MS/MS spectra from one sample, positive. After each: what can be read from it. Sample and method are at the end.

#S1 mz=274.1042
Very strong (above 50% of base peak): 187.0361 [C9H8NaO3+ (loss of C4H9NO)] / 228.0789 / 274.1039 [C13H17NNaO4+ (precursor)]
Strong (20-50%): 86.0967 [C5H12N+] / 184.0632
Medium (5-20%): 60.0813 [C3H10N+] / 70.0656 [C4H8N+] / 72.0811 [C4H10N+] / 84.0447 [C4H6NO+] / 85.0287 [C4H5O2+] / 97.0285 [C5H5O2+] / 118.0862 [C5H12NO2+] / 128.0704 [C6H10NO2+] / 129.1022 / 130.0494 [C5H8NO3+] / 144.1020 [C7H14NO2+] / 157.1331 / 199.0713 / 238.0706 / 265.0768
Weak (below 5%): 130.0859 [C6H12NO2+] / 175.1190
Identity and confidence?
Tentative composition C13H17NNaO4+. This scan alone may not settle the call. Estimated probability 0.66. Retention 1.7 min.
Chance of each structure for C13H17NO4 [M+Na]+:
2-hydroxy-3-methoxy-5-(morpholin-4-ylmethyl)benzaldehyde, COc1cc(CN2CCOCC2)cc(C=O)c1O 12%
not listed 88%

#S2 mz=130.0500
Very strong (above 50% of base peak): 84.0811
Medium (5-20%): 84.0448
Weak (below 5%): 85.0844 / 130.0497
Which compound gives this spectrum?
Composition C5H8NO3+; not identified further. May be an in-source fragment. Some main peaks are unassigned, so the spectrum may be mixed. Retention 1.7 min.

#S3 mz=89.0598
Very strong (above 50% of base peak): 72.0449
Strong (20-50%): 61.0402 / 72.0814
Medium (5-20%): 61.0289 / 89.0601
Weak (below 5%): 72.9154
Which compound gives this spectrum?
Composition C4H9O2+; not identified further. This scan alone may not settle the call. Some main peaks are unassigned, so the spectrum may be mixed. Retention 1.8 min.

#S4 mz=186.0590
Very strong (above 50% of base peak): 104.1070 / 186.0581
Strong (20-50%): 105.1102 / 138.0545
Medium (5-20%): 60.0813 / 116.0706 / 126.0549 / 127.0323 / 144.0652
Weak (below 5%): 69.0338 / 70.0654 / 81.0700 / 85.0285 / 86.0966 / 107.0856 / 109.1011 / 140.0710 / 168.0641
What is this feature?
By mass alone: 126.0549 C6H8NO2+, 60.0813 C3H10N+. No confident formula. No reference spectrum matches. Retention 1.8 min.

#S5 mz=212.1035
Very strong (above 50% of base peak): 124.9996 [C2H6O4P+ (loss of C5H13N)] / 212.1042 [C7H19NO4P+ (precursor)]
Strong (20-50%): 86.0967 [C5H12N+] / 153.0306 [C4H10O4P+ from *CCOP(=O)(O)OCC] / 184.0728 [C5H15NO4P+ phosphocholine head group]
Medium (5-20%): 60.0814 [C3H10N+ protonated trimethylamine] / 69.0341 [C4H5O+] / 81.0339 [C5H5O+] / 96.0444 [C5H6NO+]
Weak (below 5%): 70.0655 [C4H8N+] / 71.0496 / 83.0494 / 85.0286 / 87.1000 / 89.0600 / 99.0442 / 109.0283
Which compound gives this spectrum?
Likely 2-[ethoxy(hydroxy)phosphoryl]oxyethyl-trimethylazanium, CCOP(=O)(O)OCC[N+](C)(C)C (C7H19NO4P, [M]+). Estimated probability 0.77. Retention 1.8 min.
Chance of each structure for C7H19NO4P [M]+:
2-[ethoxy(hydroxy)phosphoryl]oxyethyl-trimethylazanium, CCOP(=O)(O)OCC[N+](C)(C)C 77%
not listed 23%

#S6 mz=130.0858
Very strong (above 50% of base peak): 84.0811 [C5H10N+ (loss of CH2O2)]
Strong (20-50%): 130.0859 [C6H12NO2+ (precursor)]
Medium (5-20%): 84.0447 [C4H6NO+ (loss of C2H6O)]
Weak (below 5%): 85.0844
What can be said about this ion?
[M+H]+ of C6H11NO2; best candidate, uncertain: Pipecolic acid, O=C(O)C1CCCCN1. Class: Carboxylic acids and derivatives. Estimated probability 0.70. Retention 1.8 min.
Chance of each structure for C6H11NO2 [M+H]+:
Pipecolic acid, O=C(O)C1CCCCN1 70%
not listed 30%

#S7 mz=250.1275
Very strong (above 50% of base peak): 138.0545 [C7H8NO2+]
Strong (20-50%): 126.0547 [C6H8NO2+] / 144.0651 [C6H10NO3+]
Medium (5-20%): 84.0447 [C4H6NO+] / 168.0649 [C8H10NO3+ (loss of C2H10O3)] / 186.0755 [C8H12NO4+ (loss of C2H8O2)] / 204.0860 [C8H14NO5+ (loss of C2H6O)]
Weak (below 5%): 96.0446 / 97.0285 / 98.0601 [C5H8NO+] / 109.0284 / 120.0653 / 136.0614 / 139.0579 / 149.0228 / 161.0961
Identity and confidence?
[M+H]+ of C10H19NO6; best candidate, uncertain: CCOC1OC(CO)C(O)C(O)C1NC(C)=O. Class: Organooxygen compounds. Estimated probability 0.66. Retention 1.8 min.
Chance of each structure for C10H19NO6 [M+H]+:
CCOC1OC(CO)C(O)C(O)C1NC(C)=O 66%
not listed 34%

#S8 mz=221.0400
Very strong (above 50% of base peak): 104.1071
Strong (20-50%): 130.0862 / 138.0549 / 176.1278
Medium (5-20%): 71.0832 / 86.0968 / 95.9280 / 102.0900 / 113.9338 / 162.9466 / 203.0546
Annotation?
No confident formula. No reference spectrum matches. Retention 1.8 min.

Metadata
Listed for the study as a whole: Bacteria, Fungi
Acquired on: Q Exactive Plus
Study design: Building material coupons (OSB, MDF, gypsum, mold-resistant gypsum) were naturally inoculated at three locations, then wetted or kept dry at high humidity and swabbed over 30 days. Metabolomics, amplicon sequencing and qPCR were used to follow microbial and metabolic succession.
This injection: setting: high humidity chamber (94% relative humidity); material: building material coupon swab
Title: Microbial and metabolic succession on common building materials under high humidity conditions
Keywords: metabolomics, built environment
